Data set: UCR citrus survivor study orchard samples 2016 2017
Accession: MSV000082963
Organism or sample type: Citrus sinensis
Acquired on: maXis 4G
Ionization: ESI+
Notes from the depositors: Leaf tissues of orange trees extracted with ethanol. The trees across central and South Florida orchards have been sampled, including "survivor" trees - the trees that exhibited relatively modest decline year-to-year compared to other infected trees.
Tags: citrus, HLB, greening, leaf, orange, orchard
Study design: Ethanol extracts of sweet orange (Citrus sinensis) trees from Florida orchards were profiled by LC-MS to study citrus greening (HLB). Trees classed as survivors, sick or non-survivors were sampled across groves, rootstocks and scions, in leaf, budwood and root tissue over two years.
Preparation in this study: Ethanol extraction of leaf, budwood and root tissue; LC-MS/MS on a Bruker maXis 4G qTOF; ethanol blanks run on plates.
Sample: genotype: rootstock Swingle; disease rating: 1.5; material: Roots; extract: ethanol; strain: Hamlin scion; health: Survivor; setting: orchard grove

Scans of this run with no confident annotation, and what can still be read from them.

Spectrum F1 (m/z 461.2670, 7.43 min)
Peak: 81.070 / 3.38
Peak: 95.084 / 8.42 (C7H11+)
Peak: 127.016 / 11.24 (C2H8O4P+)
Peak: 173.132 / 4.21 (C13H17+)
Peak: 183.041 / 12.14 (C5H12O5P+)
Peak: 201.054 / 6.83 (C12H9O3+)
Peak: 261.227 / 7.45
Peak: 335.257 / 100.00 (C21H35O3+ (C2H7O4P lost))
Peak: 336.261 / 24.13
Peak: 443.258 / 3.79
[M+H]+ of C23H41O7P; a weak lead is CCC=CCC=CCC=CCCCCCCCC(=O)OCC(O)COP(=O)(O)OCC or something close to it. Class: Glycerophospholipids. Estimated probability 0.52.
Structure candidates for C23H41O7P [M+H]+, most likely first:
  CCC=CCC=CCC=CCCCCCCCC(=O)OCC(O)COP(=O)(O)OCC 44%
  CCC=CCC=CCC=CCCCCCCCC(=O)OC(CO)COP(=O)(O)OCC (in silico) 4%
  other 52%

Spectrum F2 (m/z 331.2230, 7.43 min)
Peak: 81.031 / 78.56 (C3H6NaO+)
Peak: 111.041 / 59.03 (C4H8NaO2+)
Peak: 135.116 / 20.68
Peak: 149.059 / 19.18 (C9H9O2+ (C10H23NaO lost))
Peak: 161.130 / 19.54
Peak: 175.036 / 19.92 (C8H8NaO3+ (C11H24 lost))
Peak: 181.034 / 24.44
Peak: 243.170 / 100.00 (C15H24NaO+ (C4H8O2 lost))
Peak: 244.175 / 23.68
Peak: 331.224 / 96.97 (C19H32NaO3+ precursor)
Tentative composition C19H32NaO3+. A better scan would help confirm this. Estimated probability 0.67.
Structure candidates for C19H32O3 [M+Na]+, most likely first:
  CC1=CC2C(CC1OC(=O)C(C)C)C(C)CCC2C(C)(C)O 14%
  other 86%

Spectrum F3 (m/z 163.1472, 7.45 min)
Peak: 81.068 / 6.95
Peak: 82.075 / 2.26
Peak: 95.083 / 2.69
Peak: 107.085 / 27.27 (C8H11+ (C4H8 lost))
Peak: 108.036 / 2.69
Peak: 108.090 / 2.26
Peak: 110.108 / 2.87
Peak: 121.095 / 2.69
Peak: 161.033 / 6.69
Peak: 163.147 / 100.00 (C12H19+ precursor)
Composition C12H19+; not identified further. A better scan would help confirm this. Estimated probability 0.98.

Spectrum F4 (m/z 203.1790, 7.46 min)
Peak: 95.085 / 15.42 (C7H11+ (C8H12 lost))
Peak: 109.098 / 6.14
Peak: 121.099 / 9.96
Peak: 123.117 / 7.78 (C9H15+ (C6H8 lost))
Peak: 133.099 / 9.00
Peak: 135.116 / 6.14 (C10H15+ (C5H8 lost))
Peak: 147.117 / 20.67 (C11H15+ (C4H8 lost))
Peak: 161.131 / 8.80 (C12H17+ (C3H6 lost))
Peak: 190.066 / 6.14
Peak: 203.181 / 100.00 (C15H23+ precursor)
Likely formula C15H24O ([M+H-H2O]+, ion C15H23+). A better scan would help confirm this. Estimated probability 0.88.

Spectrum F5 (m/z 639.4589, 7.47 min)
Peak: 81.031 / 4.97 (C3H6NaO+)
Peak: 111.038 / 8.65
Peak: 163.148 / 1.89
Peak: 169.084 / 2.30
Peak: 243.171 / 15.54 (C15H24NaO+)
Peak: 244.179 / 2.18
Peak: 331.225 / 100.00
Peak: 332.227 / 16.13
Peak: 333.226 / 2.52
Peak: 380.177 / 2.47
Tentative composition C38H64NaO6+. Estimated probability 0.51.

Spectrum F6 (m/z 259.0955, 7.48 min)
Peak: 161.060 / 1.71 (C10H9O2+ (C5H6O2 lost))
Peak: 189.052 / 4.74
Peak: 205.048 / 4.14 (C11H9O4+ (C4H6 lost))
Peak: 217.049 / 2.42 (C12H9O4+ (C3H6 lost))
Peak: 227.068 / 4.61
Peak: 229.048 / 11.99 (C13H9O4+ (C2H6 lost))
Peak: 230.054 / 3.25
Peak: 244.070 / 2.14
Peak: 252.948 / 2.71
Peak: 259.095 / 100.00 (C15H15O4+ precursor)
Composition C15H15O4+; not identified further. A better scan would help confirm this. Estimated probability 0.96.

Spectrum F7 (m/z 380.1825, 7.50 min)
Peak: 212.067 / 4.99 (C11H11NNaO2+ (C10H16O2 lost))
Peak: 214.082 / 4.28 (C11H13NNaO2+ (C10H14O2 lost))
Peak: 224.105 / 8.45
Peak: 226.084 / 23.73 (C12H13NNaO2+ (C9H14O2 lost))
Peak: 256.131 / 63.96
Peak: 257.138 / 8.45
Peak: 278.110 / 7.13
Peak: 293.227 / 4.58
Peak: 308.909 / 5.91
Peak: 380.185 / 100.00 (C21H27NNaO4+ precursor)
Tentative composition C21H27NNaO4+. Estimated probability 0.58.

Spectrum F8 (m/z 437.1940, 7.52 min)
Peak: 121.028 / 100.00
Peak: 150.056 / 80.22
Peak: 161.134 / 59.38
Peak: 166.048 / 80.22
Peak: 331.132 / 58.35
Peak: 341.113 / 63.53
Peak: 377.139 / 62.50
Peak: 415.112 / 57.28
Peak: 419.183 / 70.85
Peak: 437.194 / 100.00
Tentative composition C24H30NaO6+. This ion alone may not settle the call. Some main peaks are unassigned, so the spectrum may be mixed.

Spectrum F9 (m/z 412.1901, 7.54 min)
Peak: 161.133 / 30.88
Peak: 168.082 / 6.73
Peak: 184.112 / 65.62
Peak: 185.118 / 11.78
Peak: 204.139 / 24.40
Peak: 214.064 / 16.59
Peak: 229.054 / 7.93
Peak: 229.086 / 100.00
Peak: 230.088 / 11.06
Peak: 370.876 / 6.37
Fragments with one fitting formula: 161.133 C12H17+. Candidate ion formulas, none certain: C19H30N3O5S+ 0.15.

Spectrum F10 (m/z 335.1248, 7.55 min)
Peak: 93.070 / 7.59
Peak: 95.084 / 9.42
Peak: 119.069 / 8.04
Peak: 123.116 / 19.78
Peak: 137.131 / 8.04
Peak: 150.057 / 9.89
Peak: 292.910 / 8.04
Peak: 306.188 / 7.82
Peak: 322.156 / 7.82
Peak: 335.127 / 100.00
Composition C19H20NaO4+; not identified further. This ion alone may not settle the call.

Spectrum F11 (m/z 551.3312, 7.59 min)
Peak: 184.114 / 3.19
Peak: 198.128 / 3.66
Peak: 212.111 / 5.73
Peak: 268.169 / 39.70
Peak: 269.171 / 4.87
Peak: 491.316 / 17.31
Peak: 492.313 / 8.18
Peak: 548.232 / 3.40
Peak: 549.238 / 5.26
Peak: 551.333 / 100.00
Tentative composition C32H48NaO6+. A better scan would help confirm this.

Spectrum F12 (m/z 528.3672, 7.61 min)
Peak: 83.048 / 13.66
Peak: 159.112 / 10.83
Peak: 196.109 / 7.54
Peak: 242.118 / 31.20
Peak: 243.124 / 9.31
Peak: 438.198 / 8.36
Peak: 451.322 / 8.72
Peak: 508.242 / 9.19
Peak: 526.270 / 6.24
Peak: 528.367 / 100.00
Tentative composition C32H50NO5+. A better scan would help confirm this.

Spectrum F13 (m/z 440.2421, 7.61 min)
Peak: 81.068 / 15.04 (C6H9+)
Peak: 113.058 / 21.83
Peak: 121.028 / 42.38 (C7H5O2+)
Peak: 150.051 / 14.40
Peak: 166.047 / 20.13
Peak: 259.095 / 7.63 (C15H15O4+ (C11H19NO lost))
Peak: 278.099 / 40.67 (C14H16NO5+ (C12H18 lost))
Peak: 279.103 / 7.20
Peak: 399.079 / 9.11
Peak: 440.242 / 100.00 (C26H34NO5+ precursor)
Tentative composition C26H34NO5+. A better scan would help confirm this. Estimated probability 0.77.

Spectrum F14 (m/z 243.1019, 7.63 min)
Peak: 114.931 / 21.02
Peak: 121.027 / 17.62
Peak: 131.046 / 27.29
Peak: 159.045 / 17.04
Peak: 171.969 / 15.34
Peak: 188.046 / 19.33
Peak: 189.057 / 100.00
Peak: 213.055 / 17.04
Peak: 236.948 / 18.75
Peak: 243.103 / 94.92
Composition C15H15O3+; not identified further.

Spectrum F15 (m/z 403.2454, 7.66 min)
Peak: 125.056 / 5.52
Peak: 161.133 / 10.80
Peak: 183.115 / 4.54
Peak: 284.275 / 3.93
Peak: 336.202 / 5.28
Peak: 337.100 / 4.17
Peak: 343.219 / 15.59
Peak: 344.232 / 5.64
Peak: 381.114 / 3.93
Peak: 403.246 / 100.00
Tentative composition C22H36NaO5+.

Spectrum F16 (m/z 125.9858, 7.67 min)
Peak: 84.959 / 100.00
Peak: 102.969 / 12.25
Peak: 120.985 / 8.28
Probably not a sample metabolite as such: calcium adduct ion, CaC3H4NO2+. Estimated probability 0.65.

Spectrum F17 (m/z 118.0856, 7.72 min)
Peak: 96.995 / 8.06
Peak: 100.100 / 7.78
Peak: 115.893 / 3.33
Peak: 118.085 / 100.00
Tentative composition C5H12NO2+.

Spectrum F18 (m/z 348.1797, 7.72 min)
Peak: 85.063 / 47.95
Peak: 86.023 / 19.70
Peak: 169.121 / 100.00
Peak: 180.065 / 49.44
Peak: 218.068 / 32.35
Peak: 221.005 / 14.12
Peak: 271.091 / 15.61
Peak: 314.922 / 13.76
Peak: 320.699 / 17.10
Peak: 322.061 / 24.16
Tentative composition C19H26NO5+. A better scan would help confirm this.

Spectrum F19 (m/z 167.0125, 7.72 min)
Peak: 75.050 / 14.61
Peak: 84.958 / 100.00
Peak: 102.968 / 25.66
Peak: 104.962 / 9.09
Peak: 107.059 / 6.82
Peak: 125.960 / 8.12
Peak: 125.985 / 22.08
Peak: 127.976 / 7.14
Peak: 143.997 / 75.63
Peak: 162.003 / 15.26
Likely inorganic or metal-containing ion. Estimated probability 0.80.

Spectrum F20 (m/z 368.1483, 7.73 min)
Peak: 256.058 / 6.02
Peak: 306.070 / 4.29
Peak: 310.065 / 3.09
Peak: 310.111 / 3.84
Peak: 313.091 / 3.31
Peak: 320.089 / 3.69 (C19H14NO4+ (C2H8O lost))
Peak: 335.114 / 4.29
Peak: 338.099 / 20.86 (C19H16NO5+ (C2H6 lost))
Peak: 352.122 / 6.10
Peak: 368.149 / 100.00 (C21H22NO5+ precursor)
Likely formula C21H21NO5 ([M+H]+, ion C21H22NO5+). Estimated probability 0.83.
Structure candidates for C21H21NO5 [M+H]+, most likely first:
  Oxypalmatine, COc1cc2c(cc1OC)-c1cc3ccc(OC)c(OC)c3c(=O)n1CC2 14%
  CCc1c2n(c(=O)c3c(OC)c(OC)ccc13)CCc1cc(O)c(O)cc1-2 3%
  other 83%

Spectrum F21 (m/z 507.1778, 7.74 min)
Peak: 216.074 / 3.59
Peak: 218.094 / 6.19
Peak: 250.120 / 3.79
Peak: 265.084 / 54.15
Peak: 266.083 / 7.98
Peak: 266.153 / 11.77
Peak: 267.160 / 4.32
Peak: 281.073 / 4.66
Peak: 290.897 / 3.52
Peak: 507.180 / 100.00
Tentative composition C30H28NaO6+. A better scan would help confirm this. Estimated probability 0.84.

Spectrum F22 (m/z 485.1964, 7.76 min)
Peak: 131.048 / 11.96 (C9H7O+)
Peak: 189.054 / 100.00 (C11H9O3+)
Peak: 190.056 / 13.73
Peak: 200.107 / 5.08
Peak: 203.071 / 19.71 (C12H11O3+)
Peak: 255.102 / 7.16 (C16H15O3+)
Peak: 283.132 / 23.43 (C18H19O3+)
Peak: 309.151 / 5.21 (C20H21O3+ (C10H8O3 lost))
Peak: 377.097 / 8.47
Peak: 485.196 / 39.60 (C30H29O6+ precursor)
Likely formula C30H28O6 ([M+H]+, ion C30H29O6+). Class: Coumarins and derivatives. Estimated probability 0.73.
Structure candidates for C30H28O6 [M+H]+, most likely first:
  Thamnosin, COc1cc2oc(=O)ccc2cc1C=CC1(C)CCC(C)=CC1c1cc2ccc(=O)oc2cc1OC 7%
  C=C(C)C1C(c2c(OC)ccc3ccc(=O)oc23)C=C(C)CC1c1c(OC)ccc2ccc(=O)oc12 4%
  COc1ccc2ccc(=O)oc2c1C=CC1(C)CCC(C)=CC1c1c(OC)ccc2ccc(=O)oc12 4%
  other 85%

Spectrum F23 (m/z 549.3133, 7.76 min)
Peak: 168.082 / 6.79 (C12H10N+)
Peak: 181.090 / 24.08
Peak: 196.111 / 22.20 (C14H14N+)
Peak: 238.158 / 7.56 (C17H20N+)
Peak: 248.140 / 17.50
Peak: 266.152 / 100.00 (C18H20NO+)
Peak: 267.158 / 19.68
Peak: 531.302 / 14.84 (C36H39N2O2+ (H2O lost))
Peak: 532.293 / 7.21
Peak: 549.310 / 14.49 (C36H41N2O3+ precursor)
Tentative composition C36H41N2O3+. Estimated probability 0.53.

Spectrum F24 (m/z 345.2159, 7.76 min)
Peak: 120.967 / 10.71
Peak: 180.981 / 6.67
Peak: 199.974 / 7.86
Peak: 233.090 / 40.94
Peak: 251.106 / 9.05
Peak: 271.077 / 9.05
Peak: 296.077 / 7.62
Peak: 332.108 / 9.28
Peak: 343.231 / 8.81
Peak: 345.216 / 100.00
Tentative composition C16H35NaO4P+. A better scan would help confirm this.

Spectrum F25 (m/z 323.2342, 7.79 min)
Peak: 98.983 / 100.00 (H4O4P+)
Peak: 113.132 / 8.18 (C8H17+)
Peak: 116.994 / 15.61
Peak: 262.077 / 3.90
Peak: 271.080 / 12.00
Peak: 272.076 / 3.29
Peak: 280.084 / 9.41
Peak: 285.045 / 2.96
Peak: 289.089 / 4.35
Peak: 302.093 / 2.59
[M+H]+ of C16H35O4P; best candidate, uncertain: Bis(2-ethylhexyl) phosphate, CCCCC(CC)COP(=O)(O)OCC(CC)CCCC. Class: Organic phosphoric acids and derivatives. Estimated probability 0.59.
Structure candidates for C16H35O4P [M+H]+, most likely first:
  Bis(2-ethylhexyl) phosphate, CCCCC(CC)COP(=O)(O)OCC(CC)CCCC 59%
  other 41%

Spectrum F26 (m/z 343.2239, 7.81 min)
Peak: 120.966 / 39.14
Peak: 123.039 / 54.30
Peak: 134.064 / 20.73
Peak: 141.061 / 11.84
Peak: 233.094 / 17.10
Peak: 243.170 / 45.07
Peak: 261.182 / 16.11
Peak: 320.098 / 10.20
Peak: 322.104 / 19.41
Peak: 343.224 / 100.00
Tentative composition C20H32NaO3+. A better scan would help confirm this. Some main peaks are unassigned, so the spectrum may be mixed.

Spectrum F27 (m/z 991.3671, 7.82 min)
Peak: 265.083 / 10.64 (C15H14NaO3+)
Peak: 266.086 / 2.16
Peak: 485.195 / 1.35
Peak: 486.197 / 1.31
Peak: 507.051 / 1.09
Peak: 507.177 / 100.00
Peak: 508.182 / 31.74
Peak: 509.185 / 5.68
Tentative composition C60H56NaO12+. Class: Coumarins and derivatives. Estimated probability 0.70.

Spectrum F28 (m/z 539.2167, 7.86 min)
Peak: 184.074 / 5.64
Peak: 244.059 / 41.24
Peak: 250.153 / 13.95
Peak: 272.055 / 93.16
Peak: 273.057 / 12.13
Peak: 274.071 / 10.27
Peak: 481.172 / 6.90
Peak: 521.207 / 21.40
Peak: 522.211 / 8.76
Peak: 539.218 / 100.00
Losses from the precursor: H2O to 521.207. Candidate ion formulas, none certain: C32H31N2O6+ 0.62; C24H35N4O8S+ 0.12. Top candidate: [M+H]+ of C32H30N2O6. If C32H31N2O6+: fragment formulas: 521.207 C32H29N2O5+, 481.172 C29H25N2O5+, 274.071 C14H12NO5+, 272.055 C14H10NO5+, 244.059 C13H10NO4+, 184.074 C12H10NO+.

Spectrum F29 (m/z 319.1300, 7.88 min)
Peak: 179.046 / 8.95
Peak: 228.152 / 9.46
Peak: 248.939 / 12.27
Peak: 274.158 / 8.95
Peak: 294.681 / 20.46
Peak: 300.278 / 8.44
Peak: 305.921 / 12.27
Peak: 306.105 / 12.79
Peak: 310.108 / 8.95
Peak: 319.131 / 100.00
Composition C19H20NaO3+; not identified further. This ion alone may not settle the call.

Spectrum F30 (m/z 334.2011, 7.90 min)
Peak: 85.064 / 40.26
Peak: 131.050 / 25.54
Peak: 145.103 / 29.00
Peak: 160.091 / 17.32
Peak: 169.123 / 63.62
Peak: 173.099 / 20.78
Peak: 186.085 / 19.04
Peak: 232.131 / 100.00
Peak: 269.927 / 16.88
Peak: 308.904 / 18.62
Tentative composition C19H28NO4+. Some main peaks are unassigned, so the spectrum may be mixed.

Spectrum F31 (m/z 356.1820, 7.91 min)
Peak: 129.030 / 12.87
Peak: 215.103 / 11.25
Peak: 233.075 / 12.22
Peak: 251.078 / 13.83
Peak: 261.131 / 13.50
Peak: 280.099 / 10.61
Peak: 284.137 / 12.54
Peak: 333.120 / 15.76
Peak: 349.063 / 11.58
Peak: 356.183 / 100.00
Tentative composition C19H27NNaO4+. This ion alone may not settle the call.

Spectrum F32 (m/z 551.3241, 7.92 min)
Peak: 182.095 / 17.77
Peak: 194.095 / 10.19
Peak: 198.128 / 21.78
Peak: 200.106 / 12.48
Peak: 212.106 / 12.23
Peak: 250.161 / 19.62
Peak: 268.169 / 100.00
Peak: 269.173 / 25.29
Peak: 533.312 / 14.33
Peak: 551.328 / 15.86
Losses from the precursor: H2O to 533.312. Candidate ion formulas, none certain: C31H43N4O5+ 0.10.

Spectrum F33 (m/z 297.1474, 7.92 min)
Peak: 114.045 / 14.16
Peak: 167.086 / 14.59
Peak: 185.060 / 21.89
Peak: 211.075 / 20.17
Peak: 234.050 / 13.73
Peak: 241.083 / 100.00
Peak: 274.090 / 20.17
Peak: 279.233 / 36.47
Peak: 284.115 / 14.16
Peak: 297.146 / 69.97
Tentative composition C19H21O3+. A better scan would help confirm this. Some main peaks are unassigned, so the spectrum may be mixed.

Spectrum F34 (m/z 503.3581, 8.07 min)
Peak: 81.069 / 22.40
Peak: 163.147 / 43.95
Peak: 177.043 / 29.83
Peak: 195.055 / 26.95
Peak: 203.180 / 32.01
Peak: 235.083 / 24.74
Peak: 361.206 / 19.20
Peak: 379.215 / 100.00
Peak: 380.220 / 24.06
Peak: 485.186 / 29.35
No confident match or formula.
